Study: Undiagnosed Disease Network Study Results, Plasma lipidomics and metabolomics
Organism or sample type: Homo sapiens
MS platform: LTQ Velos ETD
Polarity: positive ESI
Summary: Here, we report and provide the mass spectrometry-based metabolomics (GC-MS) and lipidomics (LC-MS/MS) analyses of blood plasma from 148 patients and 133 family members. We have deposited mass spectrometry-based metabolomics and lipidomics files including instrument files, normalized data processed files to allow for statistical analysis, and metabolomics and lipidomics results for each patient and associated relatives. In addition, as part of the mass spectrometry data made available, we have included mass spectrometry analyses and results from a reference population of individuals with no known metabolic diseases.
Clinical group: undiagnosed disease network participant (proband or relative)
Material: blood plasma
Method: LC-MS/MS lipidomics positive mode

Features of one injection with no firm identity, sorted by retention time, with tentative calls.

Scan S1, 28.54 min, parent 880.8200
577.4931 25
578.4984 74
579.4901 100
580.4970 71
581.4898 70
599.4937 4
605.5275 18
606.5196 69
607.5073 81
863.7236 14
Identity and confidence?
Ion formula probably C55H108NO6+. What was isolated is the M+2 isotope of that ion.

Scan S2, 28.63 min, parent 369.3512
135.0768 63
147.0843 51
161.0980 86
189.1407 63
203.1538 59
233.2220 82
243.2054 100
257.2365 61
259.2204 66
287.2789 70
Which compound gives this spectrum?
Ion formula probably C27H45+. This scan alone may not settle the call. Much of the strong signal is not assigned to this ion.

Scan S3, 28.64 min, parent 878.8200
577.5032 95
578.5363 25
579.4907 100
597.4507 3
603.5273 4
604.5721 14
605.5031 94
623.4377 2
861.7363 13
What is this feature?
Ion formula probably C55H108NO6+.

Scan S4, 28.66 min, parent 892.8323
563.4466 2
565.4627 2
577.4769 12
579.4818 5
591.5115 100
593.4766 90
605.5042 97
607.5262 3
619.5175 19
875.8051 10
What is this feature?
Ion formula probably C56H110NO6+. Much of the strong signal is not assigned to this ion.

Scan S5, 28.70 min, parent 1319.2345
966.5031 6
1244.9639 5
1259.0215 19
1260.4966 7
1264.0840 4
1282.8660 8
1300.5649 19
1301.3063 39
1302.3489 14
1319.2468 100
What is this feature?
Ion formula probably C90H160NO4+. This ion alone may not settle the call.

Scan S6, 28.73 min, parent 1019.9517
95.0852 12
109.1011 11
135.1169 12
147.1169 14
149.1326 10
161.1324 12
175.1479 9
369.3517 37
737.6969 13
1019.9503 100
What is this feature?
Likely formula C72H122O2 ([M+H]+, ion C72H123O2+). This scan alone may not settle the call.
Candidates for C72H122O2 [M+H]+, with the chance of each: CC(C)CCCC(C)C1CCC2C3CC=C4CC(CCCCCCCCC=CCCCCCCCC(=O)OC5CCC6(C)C(=CCC7C6CCC6(C)C(C(C)CCCC(C)C)CCC76)C5)CCC4(C)C3CCC12C: 0.25; not listed: 0.75
Peak assignments: 1019.9503 C72H123O2+ precursor; 737.6969 C54H89+; 369.3517 C27H45+; 175.1479 C13H19+; 161.1324 C12H17+; 149.1326 C11H17+; 147.1169 C11H15+; 135.1169 C10H15+; 109.1011 C8H13+; 95.0852 C7H11+

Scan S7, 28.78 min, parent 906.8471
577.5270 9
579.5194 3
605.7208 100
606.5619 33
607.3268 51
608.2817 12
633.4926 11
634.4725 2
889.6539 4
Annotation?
Ion formula probably C57H112NO6+.

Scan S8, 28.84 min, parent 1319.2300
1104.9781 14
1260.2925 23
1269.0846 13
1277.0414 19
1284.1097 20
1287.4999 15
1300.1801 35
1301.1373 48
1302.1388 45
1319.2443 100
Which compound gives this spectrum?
Ion formula probably C90H160NO4+. This ion alone may not settle the call.

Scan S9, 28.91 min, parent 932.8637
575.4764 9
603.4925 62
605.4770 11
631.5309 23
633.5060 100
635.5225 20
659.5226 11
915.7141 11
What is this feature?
Composition C59H114NO6+; not identified further. This scan alone may not settle the call. Much of the strong signal is not assigned to this ion.

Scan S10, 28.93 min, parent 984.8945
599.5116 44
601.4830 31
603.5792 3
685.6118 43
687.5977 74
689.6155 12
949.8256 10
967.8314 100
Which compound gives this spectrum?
Composition C63H118NO6+; not identified further.

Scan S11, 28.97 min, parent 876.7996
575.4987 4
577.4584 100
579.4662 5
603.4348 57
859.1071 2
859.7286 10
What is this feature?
Ion formula probably C55H106NO6+. This scan alone may not settle the call. Much of the strong signal is not assigned to this ion.

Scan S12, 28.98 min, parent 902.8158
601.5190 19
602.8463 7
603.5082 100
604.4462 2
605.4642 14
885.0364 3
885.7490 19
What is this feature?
Composition C57H108NO6+; not identified further. This scan alone may not settle the call. Much of the strong signal is not assigned to this ion.

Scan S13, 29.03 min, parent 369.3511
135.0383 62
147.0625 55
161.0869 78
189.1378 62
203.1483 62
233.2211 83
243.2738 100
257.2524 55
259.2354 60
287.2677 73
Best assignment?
Ion formula probably C27H45+. This scan alone may not settle the call. Much of the strong signal is not assigned to this ion.

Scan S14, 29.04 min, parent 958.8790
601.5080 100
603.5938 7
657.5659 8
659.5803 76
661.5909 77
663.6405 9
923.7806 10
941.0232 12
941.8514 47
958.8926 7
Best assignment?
Ion formula probably C61H116NO6+. This scan alone may not settle the call.

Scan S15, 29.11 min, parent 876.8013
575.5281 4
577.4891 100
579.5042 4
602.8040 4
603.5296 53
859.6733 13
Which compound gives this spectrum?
Composition C55H106NO6+; not identified further. This scan alone may not settle the call. Much of the strong signal is not assigned to this ion.
